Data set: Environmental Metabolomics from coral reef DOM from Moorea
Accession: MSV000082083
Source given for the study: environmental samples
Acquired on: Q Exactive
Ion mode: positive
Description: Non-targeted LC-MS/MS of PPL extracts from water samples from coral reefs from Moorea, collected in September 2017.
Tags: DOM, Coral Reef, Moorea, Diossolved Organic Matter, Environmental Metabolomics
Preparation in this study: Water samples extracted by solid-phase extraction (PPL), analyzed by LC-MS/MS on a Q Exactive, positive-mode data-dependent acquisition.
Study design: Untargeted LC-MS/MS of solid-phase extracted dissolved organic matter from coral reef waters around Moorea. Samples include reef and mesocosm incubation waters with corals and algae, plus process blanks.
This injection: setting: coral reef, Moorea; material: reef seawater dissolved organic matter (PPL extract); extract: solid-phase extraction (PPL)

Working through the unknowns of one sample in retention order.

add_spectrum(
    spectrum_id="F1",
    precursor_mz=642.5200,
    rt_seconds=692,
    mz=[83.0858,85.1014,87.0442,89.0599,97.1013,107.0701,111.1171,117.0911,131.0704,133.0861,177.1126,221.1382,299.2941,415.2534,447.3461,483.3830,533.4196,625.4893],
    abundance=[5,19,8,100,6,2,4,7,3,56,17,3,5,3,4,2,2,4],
    assignment=["C6H11+","C6H13+","C4H7O2+","C4H9O2+","C7H13+","","C8H15+","C6H13O2+","","C6H13O3+","C8H17O4+","","C19H39O2+","","","","","C33H69O10+ loss of NH3"]
)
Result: Tentatively CCCCCCCCCCCCCCCOCCOCCOCCOCCOCCOCCOCCOCCOCCO or a related isomer (C33H68O10, [M+NH4]+). Class: Organooxygen compounds. Confidence 0.51.
Ranked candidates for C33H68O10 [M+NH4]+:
  CCCCCCCCCCCCCCCOCCOCCOCCOCCOCCOCCOCCOCCOCCO: 0.51
  not listed: 0.49

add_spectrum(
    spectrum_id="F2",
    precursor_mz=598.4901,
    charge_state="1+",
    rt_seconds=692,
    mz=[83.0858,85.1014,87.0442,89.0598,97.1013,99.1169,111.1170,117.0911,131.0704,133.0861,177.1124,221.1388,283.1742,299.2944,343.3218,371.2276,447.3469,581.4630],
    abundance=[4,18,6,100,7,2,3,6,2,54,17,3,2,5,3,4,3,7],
    assignment=["C6H11+","C6H13+","C4H7O2+","","C7H13+","","","C6H13O2+","","","","","","C19H39O2+","","C16H35O9+","","C31H65O9+ loss of NH3"]
)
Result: Tentatively CCCCCCCCCCCCCCCOCCOCCOCCOCCOCCOCCOCCOCCO or a related isomer (C31H64O9, [M+NH4]+). Class: Organooxygen compounds. Confidence 0.68.
Ranked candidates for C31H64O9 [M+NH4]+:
  CCCCCCCCCCCCCCCOCCOCCOCCOCCOCCOCCOCCOCCO: 0.68
  not listed: 0.32

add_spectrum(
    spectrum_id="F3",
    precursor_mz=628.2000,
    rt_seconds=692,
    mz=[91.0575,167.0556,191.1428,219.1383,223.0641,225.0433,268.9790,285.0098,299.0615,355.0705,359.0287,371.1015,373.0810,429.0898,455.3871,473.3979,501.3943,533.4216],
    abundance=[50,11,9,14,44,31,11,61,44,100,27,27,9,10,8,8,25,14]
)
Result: Reads as siloxane background ion. Confidence 0.95.

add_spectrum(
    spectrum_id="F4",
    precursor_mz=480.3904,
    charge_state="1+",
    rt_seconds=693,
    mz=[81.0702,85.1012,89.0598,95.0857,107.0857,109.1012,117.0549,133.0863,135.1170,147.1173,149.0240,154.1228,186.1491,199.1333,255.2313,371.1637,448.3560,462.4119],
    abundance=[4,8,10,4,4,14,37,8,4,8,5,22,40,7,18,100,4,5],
    assignment=["C6H9+","C6H13+","","C7H11+","","C8H13+","C5H9O3+","","","C11H15+","","C9H16NO+","C10H20NO2+","C11H19O3+","C16H31O2+","","",""]
)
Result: Tentative composition C25H54NO7+. Confidence 0.53.

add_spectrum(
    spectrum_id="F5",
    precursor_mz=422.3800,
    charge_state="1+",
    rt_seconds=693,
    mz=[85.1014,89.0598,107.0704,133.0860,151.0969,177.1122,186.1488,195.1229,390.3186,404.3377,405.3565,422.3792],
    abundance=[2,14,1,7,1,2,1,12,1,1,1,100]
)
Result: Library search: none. No formula scored well. By mass alone: 107.0704 C4H11O3+, 89.0598 C4H9O2+, 85.1014 C6H13+. Possible markers: 89.0598 (polyethylene glycol unit).

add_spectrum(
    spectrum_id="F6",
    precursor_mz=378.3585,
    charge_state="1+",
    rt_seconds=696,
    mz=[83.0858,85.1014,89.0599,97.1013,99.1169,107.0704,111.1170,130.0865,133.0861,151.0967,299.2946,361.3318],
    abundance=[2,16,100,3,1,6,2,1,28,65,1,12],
    assignment=["","C6H13+","","","","C4H11O3+","","","","C6H15O4+","","C21H45O4+ loss of NH3"]
)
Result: Tentatively 2-[2-(2-pentadecoxyethoxy)ethoxy]ethanol, CCCCCCCCCCCCCCCOCCOCCOCCO or a related isomer (C21H44O4, [M+NH4]+). Class: Organooxygen compounds. Confidence 0.66.
Ranked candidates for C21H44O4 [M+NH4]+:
  2-[2-(2-pentadecoxyethoxy)ethoxy]ethanol, CCCCCCCCCCCCCCCOCCOCCOCCO: 0.66
  not listed: 0.34

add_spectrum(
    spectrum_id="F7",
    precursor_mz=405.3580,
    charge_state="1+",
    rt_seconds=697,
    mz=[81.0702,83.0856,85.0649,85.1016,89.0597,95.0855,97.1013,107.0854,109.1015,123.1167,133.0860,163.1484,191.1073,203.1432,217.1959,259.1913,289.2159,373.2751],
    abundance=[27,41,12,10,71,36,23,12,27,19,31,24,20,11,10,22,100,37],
    assignment=["C6H9+","C6H11+","C5H9O+","C6H13+","","C7H11+","C7H13+","C8H11+","C8H13+","C9H15+","","C12H19+","","","C16H25+ loss of C7H24O5","","",""]
)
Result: C23H49O5+; most likely C23H48O5 as [M+H]+. No structure assigned. Confidence 0.77.
Ranked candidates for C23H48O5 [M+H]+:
  2-[2-[2-(2-pentadecoxyethoxy)ethoxy]ethoxy]ethanol, CCCCCCCCCCCCCCCOCCOCCOCCOCCO: 0.44
  CC(C)CCCC(C)CCCC(C)CCOCCOCCOCCOCCO: 0.06
  not listed: 0.50

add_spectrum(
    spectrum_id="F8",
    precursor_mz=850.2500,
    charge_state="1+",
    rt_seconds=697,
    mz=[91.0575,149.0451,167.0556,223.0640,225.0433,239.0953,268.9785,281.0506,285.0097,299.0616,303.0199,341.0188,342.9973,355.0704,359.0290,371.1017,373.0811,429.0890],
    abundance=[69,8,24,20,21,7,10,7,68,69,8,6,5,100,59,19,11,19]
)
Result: Reads as siloxane background ion. Confidence 0.95.

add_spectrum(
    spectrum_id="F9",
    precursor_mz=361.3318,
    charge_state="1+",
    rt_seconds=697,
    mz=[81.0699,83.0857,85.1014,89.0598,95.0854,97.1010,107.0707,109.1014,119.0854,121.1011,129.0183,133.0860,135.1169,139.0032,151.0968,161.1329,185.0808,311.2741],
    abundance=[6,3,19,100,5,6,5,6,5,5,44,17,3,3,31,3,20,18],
    assignment=["C6H9+","","C6H13+","","C7H11+","C7H13+","C4H11O3+","C8H13+","C9H11+","C9H13+","","","","","C6H15O4+","","",""]
)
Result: Tentatively 2-[2-(2-pentadecoxyethoxy)ethoxy]ethanol, CCCCCCCCCCCCCCCOCCOCCOCCO or a related isomer (C21H44O4, [M+H]+). Confidence 0.50.
Ranked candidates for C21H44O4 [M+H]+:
  2-[2-(2-pentadecoxyethoxy)ethoxy]ethanol, CCCCCCCCCCCCCCCOCCOCCOCCO: 0.27
  not listed: 0.73

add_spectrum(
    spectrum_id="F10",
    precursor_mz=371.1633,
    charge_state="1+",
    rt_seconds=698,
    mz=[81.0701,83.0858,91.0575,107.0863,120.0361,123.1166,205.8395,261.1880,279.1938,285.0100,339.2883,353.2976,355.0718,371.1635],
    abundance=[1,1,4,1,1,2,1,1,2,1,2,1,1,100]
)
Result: Reads as siloxane background ion. This scan alone may not settle the call. Confidence 0.93.

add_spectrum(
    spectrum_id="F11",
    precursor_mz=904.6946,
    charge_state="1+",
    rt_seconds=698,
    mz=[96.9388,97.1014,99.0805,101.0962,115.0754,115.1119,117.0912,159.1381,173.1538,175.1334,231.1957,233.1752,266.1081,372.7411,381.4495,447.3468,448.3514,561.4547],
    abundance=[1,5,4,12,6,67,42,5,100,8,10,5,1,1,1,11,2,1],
    assignment=["","C7H13+","C6H11O+","C6H13O+","C6H11O2+","C7H15O+","C6H13O2+","C9H19O2+","C10H21O2+","C9H19O3+","C13H27O3+","C12H25O4+","","","","C28H47O4+","",""]
)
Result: Tentative composition C46H98NO15+. Class: Organooxygen compounds. Confidence 0.66.
Ranked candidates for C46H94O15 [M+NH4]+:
  CCCCOCC(C)OCC(C)OCC(C)OCC(C)OCC(C)OCC(C)OCC(C)OCC(C)OCC(C)OCC(C)OCC(C)OCC(C)OCC(C)OCC(C)O: 0.43
  CCCCOC(C)COC(C)COC(C)COC(C)COC(C)COC(C)COC(C)COC(C)COC(C)COC(C)COC(C)COC(C)COC(C)COC(C)CO: 0.09
  not listed: 0.48

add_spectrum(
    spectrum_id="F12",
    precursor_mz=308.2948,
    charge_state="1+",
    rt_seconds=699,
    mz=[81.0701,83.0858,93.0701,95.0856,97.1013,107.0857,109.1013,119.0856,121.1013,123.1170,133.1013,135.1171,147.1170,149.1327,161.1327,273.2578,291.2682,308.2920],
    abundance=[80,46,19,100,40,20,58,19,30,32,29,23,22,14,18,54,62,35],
    assignment=["C6H9+","C6H11+","C7H9+","C7H11+","C7H13+","C8H11+","C8H13+ loss of C12H25NO","C9H11+ loss of C11H27NO","C9H13+ loss of C11H25NO","C9H15+ loss of C11H23NO","C10H13+ loss of C10H25NO","C10H15+ loss of C10H23NO","C11H15+ loss of C9H23NO","C11H17+ loss of C9H21NO","C12H17+ loss of C8H21NO","C20H33+ loss of H2O + NH3","C20H35O+ loss of NH3","precursor"]
)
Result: A weak lead: FA 20:2 amide, C20H37NO, [M+H]+. Confidence 0.50.

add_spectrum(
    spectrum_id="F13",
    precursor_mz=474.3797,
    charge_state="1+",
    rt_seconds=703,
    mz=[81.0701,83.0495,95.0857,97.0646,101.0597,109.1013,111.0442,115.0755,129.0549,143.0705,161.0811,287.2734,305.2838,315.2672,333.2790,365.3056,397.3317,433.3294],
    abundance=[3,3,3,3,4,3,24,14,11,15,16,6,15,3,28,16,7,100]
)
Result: Tentative composition C26H52NO6+. This scan alone may not settle the call. Some main peaks are unassigned, so the spectrum may be mixed.

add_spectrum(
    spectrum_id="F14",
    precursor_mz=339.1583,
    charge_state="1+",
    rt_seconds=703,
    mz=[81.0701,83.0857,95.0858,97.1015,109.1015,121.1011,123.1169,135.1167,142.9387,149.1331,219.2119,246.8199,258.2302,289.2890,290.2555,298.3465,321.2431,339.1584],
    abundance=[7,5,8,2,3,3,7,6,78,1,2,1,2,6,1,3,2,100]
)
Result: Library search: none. No formula scored well. By mass alone: 135.1167 C10H15+, 123.1169 C9H15+, 95.0858 C7H11+, 83.0857 C6H11+, 81.0701 C6H9+.

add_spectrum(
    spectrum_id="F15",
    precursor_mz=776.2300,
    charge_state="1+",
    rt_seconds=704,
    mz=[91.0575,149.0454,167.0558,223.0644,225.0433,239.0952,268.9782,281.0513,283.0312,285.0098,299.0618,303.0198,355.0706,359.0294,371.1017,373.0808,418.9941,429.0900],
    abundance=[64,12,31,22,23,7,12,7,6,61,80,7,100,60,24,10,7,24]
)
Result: Reads as siloxane background ion. Confidence 0.95.
